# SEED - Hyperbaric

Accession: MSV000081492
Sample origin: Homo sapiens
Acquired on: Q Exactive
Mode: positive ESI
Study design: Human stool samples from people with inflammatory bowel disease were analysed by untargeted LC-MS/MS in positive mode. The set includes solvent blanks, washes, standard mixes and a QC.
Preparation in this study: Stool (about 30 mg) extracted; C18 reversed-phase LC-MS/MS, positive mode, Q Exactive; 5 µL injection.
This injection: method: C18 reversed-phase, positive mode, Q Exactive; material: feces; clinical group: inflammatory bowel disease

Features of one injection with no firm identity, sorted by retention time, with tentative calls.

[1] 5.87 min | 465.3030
67.0547   136 C5H7+
69.0702   280 C5H9+
79.0543   73 C6H7+
81.0700   684 C6H9+
83.0857   302 C6H11+
93.0701   250 C7H9+
95.0855   812 C7H11+
105.0699   219 C8H9+
107.0857   307 C8H11+
109.1012   669 C8H13+
119.0852   271 C9H11+
121.1013   395 C9H13+
123.1169   300 C9H15+
133.1013   285 C10H13+
135.1167   395 C10H15+
137.1323   143 C10H17+
145.1011   139 C11H13+
147.1167   480 C11H15+
149.1327   393 C11H17+
151.0756   131 C9H11O2+
159.1167   170 C12H15+
161.1321   276 C12H17+
163.1484   189 C12H19+
175.1482   315 C13H19+
187.1483   81 C14H19+
189.1639   430 C14H21+
201.1638   150 C15H21+
203.1799   432 C15H23+
215.1796   753 C16H23+
217.1948   136 C16H25+
229.1950   203 C17H25+
243.2112   255 C18H27+
257.2264   209 C19H29+
303.1613   73 C15H27O4S+ loss of C12H18
383.2266   180 C21H35O4S+ loss of C6H10
465.3031   999 precursor
Assignment: Ion C27H45O4S+, likely [M+H-2H2O]+ of C27H48O6S; structure open. Estimated probability 0.88.
Possible structures (probability): CC(CCCC(C)C1CCC2C3C(O)CC4CC(O)CCC4(C)C3CCC12C)COS(=O)(=O)O as [M+H-2H2O]+ (in silico) (0.10) | CC(C)=CCCC(C)C1CCC2C3CC=C4CC(OS(=O)(=O)O)CCC4(C)C3CCC12C as [M+H]+ (0.07) | CC(C)C(CCC(C)C1CCC2C3C(O)CC4CC(O)CCC4(C)C3CCC12C)OS(=O)(=O)O as [M+H-2H2O]+ (0.05) | something else (0.78)

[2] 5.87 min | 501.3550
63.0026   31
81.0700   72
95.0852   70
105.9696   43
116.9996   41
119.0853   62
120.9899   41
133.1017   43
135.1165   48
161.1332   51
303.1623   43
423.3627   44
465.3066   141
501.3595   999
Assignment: Small ions: 135.1165 C10H15+, 133.1017 C10H13+, 119.0853 C9H11+, 95.0852 C7H11+, 81.0700 C6H9+.

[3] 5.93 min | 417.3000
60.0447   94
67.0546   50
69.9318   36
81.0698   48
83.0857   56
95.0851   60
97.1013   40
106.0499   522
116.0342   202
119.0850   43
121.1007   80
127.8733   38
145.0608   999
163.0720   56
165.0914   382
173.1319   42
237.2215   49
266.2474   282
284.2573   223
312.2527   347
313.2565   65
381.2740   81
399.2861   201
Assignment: Small ions: 165.0914 C10H13O2+, 145.0608 C5H9N2O3+, 121.1007 C9H13+, 116.0342 C4H6NO3+, 106.0499 C3H8NO3+, 95.0851 C7H11+, 83.0857 C6H11+, 67.0546 C5H7+, 60.0447 C2H6NO+.

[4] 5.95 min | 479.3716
69.0702   50 C5H9+
74.9859   24
81.0700   92 C6H9+
83.0855   23
95.0853   133 C7H11+
104.1070   29
109.1014   45 C8H13+
121.1010   30
137.1325   27
165.0910   999 C10H13O2+
166.0948   53
179.0697   35
203.1068   44 C13H15O2+
205.1223   213 C13H17O2+
337.2758   30
425.3435   23
443.3489   50
Assignment: [M+H]+ of C29H50O5; a weak lead is Cc1c(C)c2c(c(C)c1O)CCC(C)(CCCC(C)CCCC(C)(O)CCC(O)C(C)(C)O)O2 or something close to it. Estimated probability 0.51.
Possible structures for C29H50O5 [M+H]+ (probability): Cc1c(C)c2c(c(C)c1O)CCC(C)(CCCC(C)CCCC(C)(O)CCC(O)C(C)(C)O)O2 (0.11) | CCC(O)C(O)CCC(C)(O)CCCC(C)CCCC1(C)CCc2c(C)c(O)c(C)c(C)c2O1 (0.06) | Cc1c(C)c2c(c(C)c1O)CCC(C)(CCCC(CO)CCCC(CO)CCCC(C)CO)O2 (0.04) | something else (0.79)

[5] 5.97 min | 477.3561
64.9779   61
69.0703   77 C5H9+
81.0699   302 C6H9+
83.0854   53 C6H11+
93.0701   45 C7H9+
95.0855   251 C7H11+
107.0855   77 C8H11+
109.1012   167 C8H13+
123.1168   89 C9H15+
135.1166   83 C10H15+
149.1334   73 C11H17+
151.0748   77 C9H11O2+
165.0910   999 C10H13O2+
179.0706   621 C10H11O3+
195.0027   98
203.1060   114 C13H15O2+
370.0051   55
441.3369   95 C29H45O3+ loss of 2 H2O
447.3446   54
457.4858   50
Assignment: Ion C29H49O5+, likely [M+H]+ of C29H48O5; structure open. Estimated probability 0.80.
Possible structures for C29H48O5 [M+H]+ (probability): CC1=C(C)C(=O)C(CCC(C)(O)CCCC(C)CCCC(C)CCCC(C)C(=O)O)=C(C)C1=O (0.19) | something else (0.81)

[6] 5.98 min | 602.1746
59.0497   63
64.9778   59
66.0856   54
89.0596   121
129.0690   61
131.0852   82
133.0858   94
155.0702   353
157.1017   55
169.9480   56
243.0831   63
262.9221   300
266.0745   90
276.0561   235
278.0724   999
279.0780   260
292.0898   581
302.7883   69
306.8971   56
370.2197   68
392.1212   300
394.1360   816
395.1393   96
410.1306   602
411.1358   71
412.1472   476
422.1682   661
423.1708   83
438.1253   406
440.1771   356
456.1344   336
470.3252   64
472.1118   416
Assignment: Small ions: 157.1017 C12H13+, 155.0702 C8H11O3+, 133.0858 C6H13O3+, 131.0852 C10H11+, 89.0596 C4H9O2+, 59.0497 C3H7O+.

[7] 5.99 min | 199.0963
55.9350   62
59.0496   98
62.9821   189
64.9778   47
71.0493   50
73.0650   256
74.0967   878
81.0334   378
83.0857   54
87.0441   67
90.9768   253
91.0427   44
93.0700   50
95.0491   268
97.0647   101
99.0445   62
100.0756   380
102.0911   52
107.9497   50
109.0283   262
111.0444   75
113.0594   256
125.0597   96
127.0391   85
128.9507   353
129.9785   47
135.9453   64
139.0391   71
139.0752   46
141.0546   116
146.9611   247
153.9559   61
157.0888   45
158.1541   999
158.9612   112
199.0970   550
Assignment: Ion formula probably C10H15O4+. Some main peaks are unassigned, so the spectrum may be mixed.

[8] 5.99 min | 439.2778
62.0605   24 C2H8NO+
64.8997   17
69.0701   15 C5H9+
81.0698   72 C6H9+
90.9765   19
95.0854   91 C7H11+
99.0437   102 C5H7O2+
107.0855   19 C8H11+
109.1011   41 C8H13+
121.1010   19 C9H13+
125.0599   19 C7H9O2+
128.0319   208 C3H7NNaO3+
135.1168   21 C10H15+
141.0541   27 C7H9O3+
151.0750   26 C9H11O2+
155.0704   164 C8H11O3+
165.0910   30 C10H13O2+
174.0866   18
179.0703   41 C10H11O3+
298.7230   24
334.2339   28
352.2445   208 C18H35NNaO4+ loss of C3H5NO2
421.2649   94
439.2764   999 precursor
Assignment: Ion C21H40N2NaO6+, likely [M+Na]+ of C21H40N2O6; structure open. Likely class: Carboxylic acids and derivatives. Another ion of the same compound would help confirm this. Estimated probability 0.87.

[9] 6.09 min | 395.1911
68.9743   21
75.0442   34
81.0332   23
85.0286   35
95.0491   219 C6H7O+
97.0649   25
99.0440   272 C5H7O2+
107.0310   23
109.0290   23
113.0594   38
117.8992   22
119.0094   22
125.0595   144 C7H9O2+
126.0217   49
127.0753   46 C7H11O2+
129.9875   44
141.0543   42 C7H9O3+
155.0702   999 C8H11O3+
156.0741   26
173.0804   101 C8H13O4+
259.9440   34
346.2755   52
Assignment: Ion C17H31O10+, likely [M+H]+ of C17H30O10; structure open. Estimated probability 0.79.
Possible structures for C17H30O10 [M+H]+ (probability): COCC1OC(OC2C3COC(O3)C(OC)C2OC)C(OC)C(OC)C1O (in silico) (0.10) | COCC1OC(OC2C3COC(O3)C(O)C2OC)C(OC)C(OC)C1OC (in silico) (0.03) | COCC1OC(OC2C=C(OC)C(O)OC2CO)C(OC)C(OC)C1OC (0.03) | COCC1OC(OC2C3COC(O3)C(OC)C2OC)C(O)C(OC)C1OC (in silico) (0.03) | something else (0.81)

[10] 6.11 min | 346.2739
55.0547   63 C4H7+
57.0703   169 C4H9+
67.0546   31
69.0702   276 C5H9+
71.0857   61 C5H11+
80.9478   215
81.0699   44 C6H9+
83.0487   24
83.0855   214 C6H11+
85.1013   54 C6H13+
90.9766   324
93.0701   48 C7H9+
95.0853   40
97.0649   42 C6H9O+
97.1012   151 C7H13+
107.0849   39
108.0444   443 C6H6NO+
110.0601   999 C6H8NO+
111.1170   48 C8H15+
118.8520   27
135.1167   104 C10H15+
136.0394   295 C7H6NO2+
149.1322   30
155.0197   27
178.0858   66 C10H12NO2+ loss of C12H24
192.1022   44 C11H14NO2+ loss of C11H22
206.1179   58 C12H16NO2+ loss of C10H20
219.2113   29
220.1326   37
220.9340   28
225.8616   27
234.1492   38
237.2219   35
346.2742   931 precursor
Assignment: Ion C22H36NO2+, likely [M+H]+ of C22H35NO2; structure open. Estimated probability 0.81.

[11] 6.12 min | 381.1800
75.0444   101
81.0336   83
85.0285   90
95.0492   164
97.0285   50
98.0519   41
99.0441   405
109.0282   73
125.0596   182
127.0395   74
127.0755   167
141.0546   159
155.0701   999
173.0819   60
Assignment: Small ions: 173.0819 C9H9N4+, 155.0701 C8H11O3+, 141.0546 C7H9O3+, 127.0755 C7H11O2+, 127.0395 C6H7O3+, 125.0596 C7H9O2+, 109.0282 C6H5O2+, 99.0441 C5H7O2+, 95.0492 C6H7O+, 85.0285 C4H5O2+, 81.0336 C5H5O+, 75.0444 C3H7O2+. Formula candidates: C14H29N4O6S+ (96% of fragment height).

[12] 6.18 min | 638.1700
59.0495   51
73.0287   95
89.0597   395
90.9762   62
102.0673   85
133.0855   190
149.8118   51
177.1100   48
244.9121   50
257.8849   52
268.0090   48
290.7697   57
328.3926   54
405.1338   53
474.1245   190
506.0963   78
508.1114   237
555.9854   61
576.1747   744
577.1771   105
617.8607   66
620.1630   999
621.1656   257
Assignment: Small ions: 89.0597 C4H9O2+, 73.0287 C3H5O2+, 59.0495 C3H7O+.

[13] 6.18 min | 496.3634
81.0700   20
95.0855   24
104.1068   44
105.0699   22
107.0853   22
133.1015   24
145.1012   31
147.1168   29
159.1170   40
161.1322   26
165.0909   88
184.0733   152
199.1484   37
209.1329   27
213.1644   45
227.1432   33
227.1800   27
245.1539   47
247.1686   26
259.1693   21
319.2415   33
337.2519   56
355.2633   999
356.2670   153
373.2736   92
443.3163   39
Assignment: Ion formula probably C28H50NO6+. Some main peaks are unassigned, so the spectrum may be mixed.

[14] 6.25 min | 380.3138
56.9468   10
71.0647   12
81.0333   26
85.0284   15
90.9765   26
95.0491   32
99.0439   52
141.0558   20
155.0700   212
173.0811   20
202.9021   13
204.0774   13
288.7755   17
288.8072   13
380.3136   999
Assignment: Small ions: 155.0700 C8H11O3+, 99.0439 C5H7O2+, 95.0491 C6H7O+, 85.0284 C4H5O2+, 81.0333 C5H5O+.

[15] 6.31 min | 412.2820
59.8969   17
60.0811   40 C3H10N+
85.0285   217 C4H5O2+
87.0442   25 C4H7O2+
90.9765   27
140.0687   47 C5H11NNaO2+
155.0701   48 C8H11O3+
409.4302   25
412.2825   999 precursor
Assignment: Ion C24H39NNaO3+, likely [M+Na]+ of C24H39NO3; structure open. Another ion of the same compound would help confirm this. Estimated probability 0.73.

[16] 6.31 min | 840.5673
57.0703   552 C4H9+
75.9024   40
87.0440   293 C4H7O2+
89.0598   999 C4H9O2+
121.0646   85 C8H9O+
131.0699   60 C6H11O3+
133.0858   629 C6H13O3+
149.0952   54 C10H13O+
168.8533   47
177.1122   73 C8H17O4+
233.1897   98 C16H25O+
250.8712   50
277.2151   240 C18H29O2+
353.9213   47
444.8280   47
475.3375   51
493.9485   49
518.5244   49
571.4110   46
621.8235   49
Assignment: [M+NH4]+ of C42H78O15, probably Triton X-100.14, CC(C)(C)CC(C)(C)c1ccc(OCCOCCOCCOCCOCCOCCOCCOCCOCCOCCOCCOCCOCCOCCO)cc1. Estimated probability 0.75.
Possible structures for C42H78O15 [M+NH4]+ (probability): Triton X-100.14, CC(C)(C)CC(C)(C)c1ccc(OCCOCCOCCOCCOCCOCCOCCOCCOCCOCCOCCOCCOCCOCCO)cc1 (0.75) | CCCCCCCCc1ccc(OCCOCCOCCOCCOCCOCCOCCOCCOCCOCCOCCOCCOCCOCCO)cc1 (0.03) | something else (0.22)
